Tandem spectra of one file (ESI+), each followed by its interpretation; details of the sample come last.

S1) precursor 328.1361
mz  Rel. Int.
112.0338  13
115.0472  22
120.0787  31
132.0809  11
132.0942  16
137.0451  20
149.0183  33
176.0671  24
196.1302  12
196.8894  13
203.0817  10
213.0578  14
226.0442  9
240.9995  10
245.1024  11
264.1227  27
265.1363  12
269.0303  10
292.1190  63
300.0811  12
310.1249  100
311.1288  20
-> Neutral losses: H2O to 310.1249. By mass alone: 137.0451 C5H5N4O+, 132.0809 C9H10N+. Formula: undetermined. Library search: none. Observed at 32 s.

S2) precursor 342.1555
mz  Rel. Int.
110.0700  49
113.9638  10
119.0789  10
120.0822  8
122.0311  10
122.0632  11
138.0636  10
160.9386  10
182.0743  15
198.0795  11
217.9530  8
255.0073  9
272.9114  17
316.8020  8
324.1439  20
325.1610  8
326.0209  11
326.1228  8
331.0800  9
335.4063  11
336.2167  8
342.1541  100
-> Tentative composition C17H20N5O3+. This scan alone may not settle the call. Observed at 45 s.

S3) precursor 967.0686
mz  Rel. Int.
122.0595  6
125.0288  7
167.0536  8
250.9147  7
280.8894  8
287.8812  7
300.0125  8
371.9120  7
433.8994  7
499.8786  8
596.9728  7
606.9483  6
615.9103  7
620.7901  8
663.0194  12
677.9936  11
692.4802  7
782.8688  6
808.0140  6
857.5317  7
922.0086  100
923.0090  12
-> Neutral losses: C2H7N to 922.0086. By mass alone: 122.0595 C7H8NO+. Formula: undetermined. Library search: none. Observed at 47 s.

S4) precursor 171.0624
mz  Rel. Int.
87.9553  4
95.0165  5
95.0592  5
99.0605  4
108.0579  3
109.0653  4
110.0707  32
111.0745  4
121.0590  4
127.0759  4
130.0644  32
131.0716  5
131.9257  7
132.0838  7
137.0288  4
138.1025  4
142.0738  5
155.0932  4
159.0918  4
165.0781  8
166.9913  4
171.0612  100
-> By mass alone: 110.0707 C5H8N3+. Formula: undetermined. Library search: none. Observed at 80 s.

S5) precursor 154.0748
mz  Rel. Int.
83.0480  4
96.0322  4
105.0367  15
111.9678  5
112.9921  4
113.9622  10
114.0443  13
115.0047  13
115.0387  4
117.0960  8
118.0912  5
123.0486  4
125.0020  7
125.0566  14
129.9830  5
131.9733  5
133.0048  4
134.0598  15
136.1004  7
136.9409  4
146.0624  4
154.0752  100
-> Formula: undetermined. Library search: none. Observed at 83 s.

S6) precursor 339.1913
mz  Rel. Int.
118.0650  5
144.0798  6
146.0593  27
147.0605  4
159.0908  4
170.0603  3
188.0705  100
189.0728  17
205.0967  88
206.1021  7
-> By mass alone: 144.0798 C10H10N+, 118.0650 C8H8N+. Ranked ion formulas (unconfirmed): C17H27N2O5+ (score 0.24, explains 58%). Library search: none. Observed at 88 s.

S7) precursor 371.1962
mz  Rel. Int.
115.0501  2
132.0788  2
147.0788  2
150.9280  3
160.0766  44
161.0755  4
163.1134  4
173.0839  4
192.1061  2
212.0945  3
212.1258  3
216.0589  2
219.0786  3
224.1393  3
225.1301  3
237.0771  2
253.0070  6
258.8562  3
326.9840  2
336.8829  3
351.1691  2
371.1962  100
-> Tentative composition C21H27N2O4+. Observed at 114 s.

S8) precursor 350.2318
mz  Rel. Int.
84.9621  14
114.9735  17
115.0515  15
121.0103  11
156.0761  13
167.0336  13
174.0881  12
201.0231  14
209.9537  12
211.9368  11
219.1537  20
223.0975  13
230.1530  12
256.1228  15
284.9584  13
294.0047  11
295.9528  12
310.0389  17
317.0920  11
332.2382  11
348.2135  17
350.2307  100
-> Tentative composition C20H32NO4+. Much of the strong signal is not assigned to this ion. Observed at 200 s.

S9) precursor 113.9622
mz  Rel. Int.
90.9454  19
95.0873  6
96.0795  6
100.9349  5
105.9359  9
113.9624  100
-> Likely inorganic or metal-containing ion. Observed at 213 s.

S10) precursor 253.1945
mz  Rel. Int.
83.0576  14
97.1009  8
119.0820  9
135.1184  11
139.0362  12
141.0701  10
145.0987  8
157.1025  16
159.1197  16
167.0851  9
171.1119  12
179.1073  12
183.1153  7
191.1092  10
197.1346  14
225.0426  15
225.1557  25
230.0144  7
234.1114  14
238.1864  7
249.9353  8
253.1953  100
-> Ion formula C19H25+; adduct and structure open. Another ion of the same compound would help confirm this. Much of the strong signal is not assigned to this ion. Observed at 261 s.

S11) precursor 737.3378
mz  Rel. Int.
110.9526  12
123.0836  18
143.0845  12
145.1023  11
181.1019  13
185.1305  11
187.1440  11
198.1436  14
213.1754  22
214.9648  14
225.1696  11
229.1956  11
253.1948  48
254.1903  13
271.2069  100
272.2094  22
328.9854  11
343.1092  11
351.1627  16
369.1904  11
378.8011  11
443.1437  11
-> Tentative composition C38H57O10S2+. Another ion of the same compound would help confirm this. Observed at 262 s.

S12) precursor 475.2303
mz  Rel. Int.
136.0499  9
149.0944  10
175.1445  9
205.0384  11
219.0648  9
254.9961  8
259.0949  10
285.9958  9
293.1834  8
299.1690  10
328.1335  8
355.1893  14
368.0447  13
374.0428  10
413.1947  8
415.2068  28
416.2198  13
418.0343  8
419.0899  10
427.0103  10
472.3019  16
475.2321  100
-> Neutral losses: C2H4O2 to 415.2068. Formula: undetermined. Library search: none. Observed at 303 s.

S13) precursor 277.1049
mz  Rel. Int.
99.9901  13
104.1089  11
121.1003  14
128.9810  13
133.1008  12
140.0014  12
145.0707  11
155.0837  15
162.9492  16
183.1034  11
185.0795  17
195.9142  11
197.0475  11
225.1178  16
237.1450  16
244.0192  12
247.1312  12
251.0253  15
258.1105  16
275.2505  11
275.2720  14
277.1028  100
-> Tentative composition C13H18NaO5+. Another ion of the same compound would help confirm this. Observed at 336 s.

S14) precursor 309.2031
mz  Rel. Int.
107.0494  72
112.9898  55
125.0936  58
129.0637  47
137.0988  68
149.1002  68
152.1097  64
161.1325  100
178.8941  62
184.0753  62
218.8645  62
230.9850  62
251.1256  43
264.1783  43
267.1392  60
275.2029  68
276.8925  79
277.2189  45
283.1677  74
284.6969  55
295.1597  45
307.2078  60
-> By mass alone: 107.0494 C7H7O+. Formula: undetermined. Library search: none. Observed at 511 s.

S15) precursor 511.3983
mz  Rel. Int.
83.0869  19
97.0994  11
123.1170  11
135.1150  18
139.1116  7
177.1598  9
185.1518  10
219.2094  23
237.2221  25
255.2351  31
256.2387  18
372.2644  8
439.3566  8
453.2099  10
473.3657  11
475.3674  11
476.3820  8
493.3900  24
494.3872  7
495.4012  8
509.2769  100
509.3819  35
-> By mass alone: 139.1116 C9H15O+, 123.1170 C9H15+. Formula: undetermined. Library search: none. Observed at 558 s.

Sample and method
Species: Homo sapiens
Mass spectrometer: maXis 4G
Preparation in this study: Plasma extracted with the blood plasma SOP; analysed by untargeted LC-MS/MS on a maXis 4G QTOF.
Clinical group: liver cirrhosis
Material: blood plasma
Dataset: Nobel twin study blood plasma
Tags: blood, serum, twins, NAFLD, Cirrhosis
